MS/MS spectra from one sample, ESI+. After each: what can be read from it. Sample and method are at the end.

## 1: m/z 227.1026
209.092 100.00 = C10H13N2O3+ loss of H2O, 209.059 13.46, 187.978 10.39, 187.958 12.78, 183.149 12.27, 182.092 9.88, 181.097 50.78 = C9H13N2O2+ loss of CH2O2, 174.024 10.39, 161.059 9.71, 153.098 10.73, 151.037 9.54, 149.137 9.88, 145.926 9.88, 137.021 20.28, 131.953 10.57, 125.071 16.19 = C6H9N2O+ loss of C4H6O3, 113.957 18.91, 91.032 12.27
Annotation: Best ion formula, uncertain: C10H15N2O4+. Confidence 0.79. RT 0.7 min.

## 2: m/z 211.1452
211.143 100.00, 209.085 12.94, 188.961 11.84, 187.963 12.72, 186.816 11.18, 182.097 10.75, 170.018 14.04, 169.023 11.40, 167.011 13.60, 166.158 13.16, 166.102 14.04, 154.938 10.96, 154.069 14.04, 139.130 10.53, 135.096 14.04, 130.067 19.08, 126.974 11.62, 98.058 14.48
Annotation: Best ion formula, uncertain: C11H19N2O2+. Some main peaks are unassigned, so the spectrum may be mixed. RT 4.6 min.

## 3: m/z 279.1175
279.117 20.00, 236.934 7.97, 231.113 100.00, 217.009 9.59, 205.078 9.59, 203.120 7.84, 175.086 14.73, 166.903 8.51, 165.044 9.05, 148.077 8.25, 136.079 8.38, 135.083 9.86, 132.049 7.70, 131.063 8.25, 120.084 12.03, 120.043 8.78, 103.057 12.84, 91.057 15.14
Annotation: Neutral losses: CH4S to 231.113. Candidate ion formulas, none certain: C14H19N2O2S+ (83% of fragment height). If right, neutral C14H18N2O2S, [M+H]+. If C14H19N2O2S+: assigned ions: 205.078 C11H13N2S+, 175.086 C10H11N2O+, 136.079 C5H14NOS+, 135.083 C6H15OS+, 132.049 C5H10NOS+, 131.063 C5H11N2S+, 120.084 C5H14NS+, 120.043 C7H6NO+, 103.057 C5H11S+, 91.057 C4H11S+. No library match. RT 4.3 min.

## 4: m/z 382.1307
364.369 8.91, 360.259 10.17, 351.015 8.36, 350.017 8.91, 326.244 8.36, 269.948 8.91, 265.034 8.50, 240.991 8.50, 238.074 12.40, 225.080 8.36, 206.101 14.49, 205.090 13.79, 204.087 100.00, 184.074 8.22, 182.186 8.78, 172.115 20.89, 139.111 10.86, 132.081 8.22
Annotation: Candidate ion formulas, none certain: C18H24NO6S+ (58% of fragment height). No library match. RT 5.8 min.

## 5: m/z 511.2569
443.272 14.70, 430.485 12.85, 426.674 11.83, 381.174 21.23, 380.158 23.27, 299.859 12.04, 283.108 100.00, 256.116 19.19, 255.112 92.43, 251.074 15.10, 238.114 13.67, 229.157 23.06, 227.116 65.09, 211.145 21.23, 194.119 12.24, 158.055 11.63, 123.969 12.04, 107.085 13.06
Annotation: Candidate ion formulas, none certain: C27H35N4O6+ (77% of fragment height). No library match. RT 5.7 min.

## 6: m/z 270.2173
253.191 4.86 = C14H25N2O2+ loss of NH3, 236.164 9.42, 228.211 7.85, 227.211 57.67 = C13H27N2O+ loss of HNCO, 211.187 14.72, 210.185 100.00 = C13H24NO+ loss of CH4N2O, 182.193 4.71, 177.005 4.15, 95.086 5.49 = C7H11+ loss of C7H17N3O2
Annotation: Likely formula C14H27N3O2 ([M+H]+, ion C14H28N3O2+). Confidence 0.85. RT 5.1 min.

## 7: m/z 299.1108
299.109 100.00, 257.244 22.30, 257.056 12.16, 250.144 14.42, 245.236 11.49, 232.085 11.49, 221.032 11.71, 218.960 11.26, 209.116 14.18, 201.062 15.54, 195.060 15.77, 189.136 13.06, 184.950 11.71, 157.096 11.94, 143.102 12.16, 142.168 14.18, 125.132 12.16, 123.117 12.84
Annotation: Best ion formula, uncertain: C12H20NaO7+. This spectrum alone may not be enough to confirm it. Some main peaks are unassigned, so the spectrum may be mixed. RT 4.1 min.

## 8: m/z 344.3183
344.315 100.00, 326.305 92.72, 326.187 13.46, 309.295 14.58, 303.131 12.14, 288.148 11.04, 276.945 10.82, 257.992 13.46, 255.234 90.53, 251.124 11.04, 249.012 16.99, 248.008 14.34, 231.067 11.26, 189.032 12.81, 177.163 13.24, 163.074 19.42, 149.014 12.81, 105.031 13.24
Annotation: Best ion formula, uncertain: C20H42NO3+. RT 8.7 min.

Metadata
Source: Streptococcus mutans
Acquired on: maXis
Material: biofilm extract
Data set: LCMS data from oral isolates during in vitro metabolism of sugar and lactate
